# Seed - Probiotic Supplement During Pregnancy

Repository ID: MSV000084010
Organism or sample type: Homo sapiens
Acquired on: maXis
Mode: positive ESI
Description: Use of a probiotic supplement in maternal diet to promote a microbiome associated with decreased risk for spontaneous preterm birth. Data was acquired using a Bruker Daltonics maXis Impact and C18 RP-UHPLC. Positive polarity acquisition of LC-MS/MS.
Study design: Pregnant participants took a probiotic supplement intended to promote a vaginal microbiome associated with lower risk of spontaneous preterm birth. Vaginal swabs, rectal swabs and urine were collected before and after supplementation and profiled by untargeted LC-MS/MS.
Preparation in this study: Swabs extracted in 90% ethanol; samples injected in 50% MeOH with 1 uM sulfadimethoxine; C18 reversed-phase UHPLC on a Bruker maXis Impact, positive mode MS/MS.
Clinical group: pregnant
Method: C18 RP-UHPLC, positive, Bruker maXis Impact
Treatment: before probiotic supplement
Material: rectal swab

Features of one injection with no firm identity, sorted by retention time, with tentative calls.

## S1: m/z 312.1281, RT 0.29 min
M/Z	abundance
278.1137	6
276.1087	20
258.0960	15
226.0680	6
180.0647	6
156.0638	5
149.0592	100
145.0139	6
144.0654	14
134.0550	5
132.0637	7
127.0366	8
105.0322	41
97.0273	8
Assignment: C11H22NO9+; most likely C11H21NO9 as [M+H]+. No structure assigned. This scan alone may not settle the call.
Assigned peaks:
- 276.1087 C11H18NO7+ (2 H2O lost)
- 258.0960 C11H16NO6+ (3 H2O lost)
- 180.0647 C9H10NO3+ (C2H12O6 lost)
- 149.0592 C9H9O2+ (C2H13NO7 lost)
- 145.0139 C5H5O5+ (C6H17NO4 lost)
- 144.0654 C6H10NO3+ (C5H12O6 lost)
- 105.0322 C7H5O+
- 97.0273 C5H5O2+

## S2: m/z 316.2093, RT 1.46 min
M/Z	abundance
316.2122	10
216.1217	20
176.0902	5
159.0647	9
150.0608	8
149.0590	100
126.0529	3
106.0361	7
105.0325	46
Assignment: Ion formula probably C16H30NO5+. This scan alone may not settle the call.
Assigned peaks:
- 316.2122 precursor
- 216.1217 C10H18NO4+ (C6H12O lost)
- 176.0902 C7H14NO4+ (C9H16O lost)
- 159.0647 C7H11O4+ (C9H19NO lost)
- 149.0590 C9H9O2+ (C7H21NO3 lost)
- 105.0325 C7H5O+
Chance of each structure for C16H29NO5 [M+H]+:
- 22% COC(=O)CCC(=O)OCCN1C(C)(C)CC(O)CC1(C)C
- 4% C=C(CC(=O)OC)OOCCN1C(C)(C)CC(O)CC1(C)C
- 3% COC(=O)CCC(=O)OCCN1C(C)(C)CCC(O)C1(C)C
- 71% not listed

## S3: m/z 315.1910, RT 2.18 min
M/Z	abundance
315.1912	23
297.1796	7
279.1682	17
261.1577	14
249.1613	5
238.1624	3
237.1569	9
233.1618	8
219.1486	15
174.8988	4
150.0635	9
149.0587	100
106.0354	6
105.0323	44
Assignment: C15H27N2O5+; most likely C15H26N2O5 as [M+H]+. No structure assigned. This scan alone may not settle the call.
Assigned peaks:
- 315.1912 precursor
- 297.1796 C15H25N2O4+ (H2O lost)
- 279.1682 C15H23N2O3+ (2 H2O lost)
- 249.1613 C14H21N2O2+ (CH6O3 lost)
- 219.1486 C13H19N2O+ (C2H8O4 lost)
- 149.0587 C9H9O2+ (C6H18N2O3 lost)
- 105.0323 C7H5O+

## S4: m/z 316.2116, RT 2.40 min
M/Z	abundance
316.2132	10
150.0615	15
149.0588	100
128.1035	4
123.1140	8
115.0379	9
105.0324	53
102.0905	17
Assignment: Tentatively the lipid CAR 9:1;O (C16H29NO5, [M+H]+). This scan alone may not settle the call.
Assigned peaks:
- 316.2132 precursor
- 149.0588 C9H9O2+ (C7H21NO3 lost)
- 115.0379 C5H7O3+
- 105.0324 C7H5O+
- 102.0905 C5H12NO+

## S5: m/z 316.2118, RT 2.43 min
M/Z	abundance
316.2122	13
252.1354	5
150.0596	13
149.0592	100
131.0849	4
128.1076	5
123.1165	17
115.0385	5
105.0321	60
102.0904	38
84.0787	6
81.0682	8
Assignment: Tentatively the lipid CAR 9:1;O (C16H29NO5, [M+H]+). This scan alone may not settle the call.
Assigned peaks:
- 316.2122 precursor
- 149.0592 C9H9O2+ (C7H21NO3 lost)
- 131.0849 C10H11+ (C6H19NO5 lost)
- 128.1076 C7H14NO+ (C9H16O4 lost)
- 123.1165 C9H15+ (C7H15NO5 lost)
- 115.0385 C5H7O3+
- 105.0321 C7H5O+
- 102.0904 C5H12NO+
- 81.0682 C6H9+

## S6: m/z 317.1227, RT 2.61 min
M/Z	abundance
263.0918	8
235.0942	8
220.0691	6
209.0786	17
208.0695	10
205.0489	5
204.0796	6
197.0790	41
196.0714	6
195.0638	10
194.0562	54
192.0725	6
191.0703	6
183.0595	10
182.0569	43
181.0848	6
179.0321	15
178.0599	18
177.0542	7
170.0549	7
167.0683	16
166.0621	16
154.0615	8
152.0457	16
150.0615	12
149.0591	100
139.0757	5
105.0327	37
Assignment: C14H21O8+; most likely C14H20O8 as [M+H]+. No structure assigned. This scan alone may not settle the call.
Assigned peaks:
- 263.0918 C14H15O5+ (3 H2O lost)
- 235.0942 C13H15O4+ (CH6O4 lost)
- 205.0489 C11H9O4+ (C3H12O4 lost)
- 197.0790 C10H13O4+ (C4H8O4 lost)
- 195.0638 C10H11O4+ (C4H10O4 lost)
- 191.0703 C11H11O3+ (C3H10O5 lost)
- 181.0848 C10H13O3+ (C4H8O5 lost)
- 149.0591 C9H9O2+ (C5H12O6 lost)
- 139.0757 C8H11O2+ (C6H10O6 lost)
- 105.0327 C7H5O+

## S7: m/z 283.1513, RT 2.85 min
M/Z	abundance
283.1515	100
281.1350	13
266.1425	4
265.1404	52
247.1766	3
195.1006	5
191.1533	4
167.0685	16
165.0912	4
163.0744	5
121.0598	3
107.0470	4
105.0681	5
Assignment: Ion formula probably C13H24NaO5+.
Assigned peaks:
- 283.1515 precursor
- 265.1404 C13H22NaO4+ (H2O lost)
- 167.0685 C7H12NaO3+ (C6H12O2 lost)
- 165.0912 C10H13O2+ (C3H11NaO3 lost)
- 107.0470 C5H8NaO+ (C8H16O4 lost)

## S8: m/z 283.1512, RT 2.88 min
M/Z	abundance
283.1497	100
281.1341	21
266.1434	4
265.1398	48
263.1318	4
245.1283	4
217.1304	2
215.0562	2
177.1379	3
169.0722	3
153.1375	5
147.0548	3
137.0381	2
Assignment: Losses from the precursor: H2O to 265.1398. Candidate ion formulas, none certain: C10H23N2O7+ (score 0.22, explains 69%).

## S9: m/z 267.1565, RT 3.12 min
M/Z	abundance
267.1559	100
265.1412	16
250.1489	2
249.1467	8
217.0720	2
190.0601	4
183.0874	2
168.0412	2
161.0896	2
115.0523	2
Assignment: Losses from the precursor: H2O to 249.1467. Candidate ion formulas, none certain: C15H23O4+ (score 0.63, explains 47%); C10H23N2O6+ (score 0.13, explains 47%); C13H24NaO4+ (score 0.13, explains 56%).

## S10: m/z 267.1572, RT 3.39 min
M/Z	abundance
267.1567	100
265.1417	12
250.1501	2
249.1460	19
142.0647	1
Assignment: [M+Na]+ of C13H24O4; a weak lead is Brassylic acid, O=C(O)CCCCCCCCCCCC(=O)O or something close to it.
Assigned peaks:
- 267.1567 precursor
- 249.1460 C13H22NaO3+ (H2O lost)
Chance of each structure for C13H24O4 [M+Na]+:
- 41% Brassylic acid, O=C(O)CCCCCCCCCCCC(=O)O
- 3% 7-Megastigmene-3,5,6,9-tetraol, CC(O)C=CC1(O)C(C)(C)CC(O)CC1(C)O
- 56% not listed

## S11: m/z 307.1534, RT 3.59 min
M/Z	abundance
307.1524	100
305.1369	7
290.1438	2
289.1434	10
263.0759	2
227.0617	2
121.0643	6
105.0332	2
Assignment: C15H24NaO5+; most likely C15H24O5 as [M+Na]+. No structure assigned.
Assigned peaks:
- 307.1524 precursor
- 289.1434 C15H22NaO4+ (H2O lost)
- 105.0332 C7H5O+

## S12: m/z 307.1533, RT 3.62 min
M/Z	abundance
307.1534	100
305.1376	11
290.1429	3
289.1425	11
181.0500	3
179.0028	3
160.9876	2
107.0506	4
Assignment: Ion formula probably C15H24NaO5+. This scan alone may not settle the call.

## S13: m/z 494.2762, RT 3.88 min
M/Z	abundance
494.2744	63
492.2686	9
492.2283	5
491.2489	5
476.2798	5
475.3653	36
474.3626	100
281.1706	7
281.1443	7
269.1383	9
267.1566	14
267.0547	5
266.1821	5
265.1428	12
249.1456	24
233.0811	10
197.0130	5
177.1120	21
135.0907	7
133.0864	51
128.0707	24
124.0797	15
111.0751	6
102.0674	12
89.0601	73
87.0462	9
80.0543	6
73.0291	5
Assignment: Small ions: 89.0601 C4H9O2+, 73.0291 C3H5O2+. Commonly read as 89.0601 (polyethylene glycol unit), though other structures fit.

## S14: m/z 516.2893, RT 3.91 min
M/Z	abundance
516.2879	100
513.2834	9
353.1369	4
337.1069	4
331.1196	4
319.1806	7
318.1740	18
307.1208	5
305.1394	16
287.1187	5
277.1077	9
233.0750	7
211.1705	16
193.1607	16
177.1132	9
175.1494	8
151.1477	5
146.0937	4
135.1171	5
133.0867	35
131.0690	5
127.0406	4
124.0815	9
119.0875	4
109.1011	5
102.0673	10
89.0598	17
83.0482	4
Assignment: Small ions: 89.0598 C4H9O2+. Commonly read as 89.0598 (polyethylene glycol unit), though other structures fit.

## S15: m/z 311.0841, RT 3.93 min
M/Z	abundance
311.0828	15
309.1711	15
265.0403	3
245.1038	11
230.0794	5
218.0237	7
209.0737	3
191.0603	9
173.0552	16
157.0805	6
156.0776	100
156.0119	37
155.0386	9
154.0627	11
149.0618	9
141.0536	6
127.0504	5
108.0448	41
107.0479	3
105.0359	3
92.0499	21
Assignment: [M+H]+ of C12H14N4O4S; a weak lead is Sulfadimethoxine, COc1cc(NS(=O)(=O)c2ccc(N)cc2)nc(OC)n1 or something close to it. This scan alone may not settle the call.
Assigned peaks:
- 311.0828 precursor
- 245.1038 C12H13N4O2+ (H2O2S lost)
- 218.0237 C6H8N3O4S+ (C6H7N lost)
- 191.0603 C5H11N4O2S+ (C7H4O2 lost)
- 173.0552 C6H9N2O4+ (C6H6N2S lost)
- 156.0776 C6H10N3O2+ (C6H5NO2S lost)
- 156.0119 C6H6NO2S+ (C6H9N3O2 lost)
- 127.0504 C5H7N2O2+ (C7H8N2O2S lost)
- 108.0448 C6H6NO+
- 92.0499 C6H6N+
Chance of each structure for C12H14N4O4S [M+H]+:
- 40% Sulfadimethoxine, COc1cc(NS(=O)(=O)c2ccc(N)cc2)nc(OC)n1
- 10% Sulfadoxine, COc1ncnc(NS(=O)(=O)c2ccc(N)cc2)c1OC
- 9% sulphamoprine, COc1cc(OC)nc(NS(=O)(=O)c2ccc(N)cc2)n1
- 41% not listed

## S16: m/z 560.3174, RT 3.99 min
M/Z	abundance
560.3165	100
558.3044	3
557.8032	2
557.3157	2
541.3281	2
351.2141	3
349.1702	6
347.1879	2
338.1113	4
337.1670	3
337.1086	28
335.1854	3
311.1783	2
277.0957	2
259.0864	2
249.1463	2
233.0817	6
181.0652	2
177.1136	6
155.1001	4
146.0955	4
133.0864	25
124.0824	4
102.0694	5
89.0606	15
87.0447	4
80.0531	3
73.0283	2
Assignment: Small ions: 89.0606 C4H9O2+, 87.0447 C4H7O2+, 73.0283 C3H5O2+. Commonly read as 89.0606 (polyethylene glycol unit), though other structures fit.

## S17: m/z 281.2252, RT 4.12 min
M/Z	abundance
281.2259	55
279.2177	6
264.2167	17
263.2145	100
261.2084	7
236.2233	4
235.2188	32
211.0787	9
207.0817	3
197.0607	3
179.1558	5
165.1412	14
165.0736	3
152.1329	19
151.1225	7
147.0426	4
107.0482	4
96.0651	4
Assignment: C16H29N2O2+; most likely C16H28N2O2 as [M+H]+. No structure assigned. This scan alone may not settle the call.
Assigned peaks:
- 281.2259 precursor
- 263.2145 C16H27N2O+ (H2O lost)
- 235.2188 C15H27N2+ (CH2O2 lost)
- 179.1558 C11H19N2+ (C5H10O2 lost)
- 151.1225 C9H15N2+ (C7H14O2 lost)

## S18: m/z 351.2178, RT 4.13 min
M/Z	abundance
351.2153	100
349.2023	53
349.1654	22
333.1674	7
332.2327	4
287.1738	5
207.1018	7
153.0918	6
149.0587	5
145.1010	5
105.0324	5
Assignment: C20H31O5+; most likely C20H30O5 as [M+H]+. No structure assigned.

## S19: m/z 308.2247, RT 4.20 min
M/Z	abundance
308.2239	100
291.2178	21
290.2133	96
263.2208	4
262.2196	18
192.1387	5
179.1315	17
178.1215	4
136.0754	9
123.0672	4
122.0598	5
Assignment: C18H30NO3+; most likely C18H29NO3 as [M+H]+. No structure assigned. This scan alone may not settle the call.
Assigned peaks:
- 308.2239 precursor
- 290.2133 C18H28NO2+ (H2O lost)
- 262.2196 C17H28NO+ (CH2O2 lost)
- 192.1387 C12H18NO+ (C6H12O2 lost)
- 178.1215 C11H16NO+ (C7H14O2 lost)
- 136.0754 C8H10NO+ (C10H20O2 lost)
- 122.0598 C7H8NO+ (C11H22O2 lost)
